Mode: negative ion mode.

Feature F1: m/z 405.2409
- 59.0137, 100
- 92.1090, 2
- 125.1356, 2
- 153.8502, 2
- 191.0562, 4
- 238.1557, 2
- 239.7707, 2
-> Formula candidates: C20H38O6P-, score 0.35. Fragments with one fitting formula: 59.0137 C2H3O2-. Collision energy 27.5.

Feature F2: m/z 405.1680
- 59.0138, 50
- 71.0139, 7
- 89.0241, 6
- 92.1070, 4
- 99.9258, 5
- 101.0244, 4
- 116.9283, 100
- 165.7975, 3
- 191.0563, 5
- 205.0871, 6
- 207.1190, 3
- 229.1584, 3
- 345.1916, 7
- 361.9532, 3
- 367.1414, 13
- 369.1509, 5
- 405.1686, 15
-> Fragments with one fitting formula: 89.0241 C3H5O3-, 71.0139 C3H3O2-, 59.0138 C2H3O2-. Collision energy 27.5.

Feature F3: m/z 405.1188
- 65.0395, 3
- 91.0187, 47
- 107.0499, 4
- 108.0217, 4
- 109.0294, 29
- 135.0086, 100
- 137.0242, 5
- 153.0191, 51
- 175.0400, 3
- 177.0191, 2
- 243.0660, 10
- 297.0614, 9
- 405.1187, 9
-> [M-H]- of C20H22O9; a weak lead is O=C(OCc1ccccc1)c1ccc(OC2OC(CO)C(O)C(O)C2O)cc1O or something close to it. Collision energy 27.5.
Peak assignments: 405.1187 C20H21O9- (precursor); 297.0614 C13H13O8-; 243.0660 C14H11O4-; 153.0191 C7H5O4-; 137.0242 C7H5O3-; 109.0294 C6H5O2-
Possible structures for C20H22O9 [M-H]- (probability): 30% O=C(OCc1ccccc1)c1c(O)cccc1OC1OC(CO)C(O)C(O)C1O; 3% O=C(OCc1ccccc1)c1ccc(OC2OC(CO)C(O)C(O)C2O)cc1O; 3% trichocarpin, O=C(OCc1ccccc1)c1cc(O)ccc1OC1OC(CO)C(O)C(O)C1O; 64% none of these

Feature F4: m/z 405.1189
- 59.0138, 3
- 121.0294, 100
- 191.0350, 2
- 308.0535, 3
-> Ion C20H21O9-, likely [M-H]- of C20H22O9; structure open. Collision energy 27.5.
Peak assignments: 121.0294 C7H5O2-

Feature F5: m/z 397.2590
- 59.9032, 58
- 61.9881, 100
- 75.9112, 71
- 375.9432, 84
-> Ion formula probably C22H37O6-. Much of the strong signal is not assigned to this ion. Collision energy 27.5.

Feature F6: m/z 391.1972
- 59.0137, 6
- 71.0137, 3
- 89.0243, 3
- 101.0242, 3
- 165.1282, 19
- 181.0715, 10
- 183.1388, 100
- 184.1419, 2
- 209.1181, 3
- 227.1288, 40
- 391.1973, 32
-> Formula candidates: C18H31O9-, score 0.81. Top candidate: [M+CH3COO]- of C16H28O7. Assuming C18H31O9-: main product ions: 227.1288 C12H19O4-, 183.1388 C11H19O2-, 181.0715 C6H13O6-, 165.1282 C11H17O-, 59.0137 C2H3O2-. Collision energy 27.5.

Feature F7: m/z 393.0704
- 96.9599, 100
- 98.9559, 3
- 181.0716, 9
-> Reads as inorganic or metal-containing ion. Collision energy 27.5.

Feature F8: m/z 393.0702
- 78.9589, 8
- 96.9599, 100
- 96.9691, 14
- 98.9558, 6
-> Reads as inorganic or metal-containing ion. Collision energy 27.5.

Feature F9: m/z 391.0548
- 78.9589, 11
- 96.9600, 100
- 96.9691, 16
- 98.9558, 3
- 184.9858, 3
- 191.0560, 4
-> Ion formula probably C11H19O13S-. Collision energy 27.5.
Peak assignments: 191.0560 C7H11O6-; 96.9600 HO4S-
Possible structures for C11H20O13S [M-H]- (probability): 15% O=S(=O)(O)OC1OCC(OC2OC(CO)C(O)C(O)C2O)C(O)C1O; 85% none of these

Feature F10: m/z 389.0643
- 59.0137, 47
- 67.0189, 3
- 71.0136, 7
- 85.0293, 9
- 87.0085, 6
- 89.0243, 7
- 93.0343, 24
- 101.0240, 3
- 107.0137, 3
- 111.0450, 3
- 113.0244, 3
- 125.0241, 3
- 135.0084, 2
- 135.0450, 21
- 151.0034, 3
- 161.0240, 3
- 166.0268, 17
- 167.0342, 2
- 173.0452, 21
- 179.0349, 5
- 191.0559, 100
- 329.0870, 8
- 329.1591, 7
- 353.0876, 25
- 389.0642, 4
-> Tentatively Chlorogenic Acid, O=C(C=Cc1ccc(O)c(O)c1)OC1CC(O)(C(=O)O)CC(O)C1O (C16H18O9, [M+Cl]-). Likely class: Organooxygen compounds. Collision energy 27.5.
Peak assignments: 389.0642 C16H18ClO9- (precursor); 353.0876 C16H17O9- (loss of HCl); 329.0870 C14H17O9- (loss of C2HCl); 191.0559 C7H11O6-; 179.0349 C9H7O4-; 173.0452 C7H9O5-; 166.0268 C8H6O4-•; 135.0450 C8H7O2-; 93.0343 C6H5O-; 89.0243 C3H5O3-; 87.0085 C3H3O3-; 85.0293 C4H5O2-; 71.0136 C3H3O2-; 59.0137 C2H3O2-
Possible structures for C16H18O9 [M+Cl]- (probability): 55% Chlorogenic Acid, O=C(C=Cc1ccc(O)c(O)c1)OC1CC(O)(C(=O)O)CC(O)C1O; 14% Cryptochlorogenic acid, O=C(C=Cc1ccc(O)c(O)c1)OC1C(O)CC(O)(C(=O)O)CC1O; 8% 1-Caffeoylquinic acid, O=C(C=Cc1ccc(O)c(O)c1)OC1(C(=O)O)CC(O)C(O)C(O)C1; 7% O=C(C=Cc1ccc(O)c(O)c1)OC(=O)C1(O)CC(O)C(O)C(O)C1; 16% none of these

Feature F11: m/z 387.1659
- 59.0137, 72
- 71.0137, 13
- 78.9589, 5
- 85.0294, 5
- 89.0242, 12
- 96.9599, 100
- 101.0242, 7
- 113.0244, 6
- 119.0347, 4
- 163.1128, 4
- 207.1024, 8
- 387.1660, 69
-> Ion C18H27O9-, likely [M-H]- of C18H28O9; structure open. Collision energy 27.5.

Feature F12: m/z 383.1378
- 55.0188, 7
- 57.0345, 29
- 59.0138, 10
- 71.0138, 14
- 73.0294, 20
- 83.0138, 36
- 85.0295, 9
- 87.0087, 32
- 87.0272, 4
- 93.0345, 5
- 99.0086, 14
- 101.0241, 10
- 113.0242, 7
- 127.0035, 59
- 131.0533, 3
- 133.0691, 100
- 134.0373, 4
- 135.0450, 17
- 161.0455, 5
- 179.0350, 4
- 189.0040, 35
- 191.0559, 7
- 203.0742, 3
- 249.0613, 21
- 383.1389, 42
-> Formula candidates: C15H27O9S-, score 0.11. Fragments with one fitting formula: 127.0035 C5H3O4-, 113.0242 C5H5O3-, 101.0241 C4H5O3-, 99.0086 C4H3O3-, 93.0345 C6H5O-, 87.0087 C3H3O3-, 85.0295 C4H5O2-, 83.0138 C4H3O2-, 73.0294 C3H5O2-, 71.0138 C3H3O2-, 59.0138 C2H3O2-, 57.0345 C3H5O-, 55.0188 C3H3O-. Collision energy 27.5.

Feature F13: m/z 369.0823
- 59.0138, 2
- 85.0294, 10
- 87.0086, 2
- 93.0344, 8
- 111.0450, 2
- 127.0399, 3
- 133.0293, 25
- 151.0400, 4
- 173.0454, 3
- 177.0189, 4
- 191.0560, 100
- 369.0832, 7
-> [M-H]- of C16H18O10; a weak lead is O=C(C=Cc1ccc(O)c(O)c1O)OC1CC(O)(C(=O)O)CC(O)C1O or something close to it. Likely class: Organooxygen compounds. Collision energy 27.5.
Peak assignments: 369.0832 C16H17O10- (precursor); 191.0560 C7H11O6-; 177.0189 C9H5O4-; 133.0293 C8H5O2-; 93.0344 C6H5O-; 85.0294 C4H5O2-

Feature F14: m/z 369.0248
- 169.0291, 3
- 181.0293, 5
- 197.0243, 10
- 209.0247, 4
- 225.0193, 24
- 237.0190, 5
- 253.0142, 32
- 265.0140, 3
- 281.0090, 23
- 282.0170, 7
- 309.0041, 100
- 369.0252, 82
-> Ion formula probably C18H9O9-. Collision energy 27.5.

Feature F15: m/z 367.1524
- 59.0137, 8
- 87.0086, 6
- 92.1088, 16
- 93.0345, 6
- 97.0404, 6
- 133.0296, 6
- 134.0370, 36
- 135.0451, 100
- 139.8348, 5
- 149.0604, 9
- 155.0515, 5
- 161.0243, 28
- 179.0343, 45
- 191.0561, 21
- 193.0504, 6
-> Formula candidates: C15H28O8P-, score 0.83. Top candidate: [M-H]- of C15H29O8P. Assuming C15H28O8P-: fragments: 193.0504 C10H9O4-, 179.0343 C9H7O4-, 161.0243 C9H5O3-, 149.0604 C9H9O2-, 135.0451 C8H7O2-, 133.0296 C8H5O2-, 93.0345 C6H5O-, 87.0086 C3H3O3-, 59.0137 C2H3O2-. Collision energy 27.5.

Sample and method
Organism listed for the study: Nerium oleander
Mass spectrometer: Q Exactive
Title: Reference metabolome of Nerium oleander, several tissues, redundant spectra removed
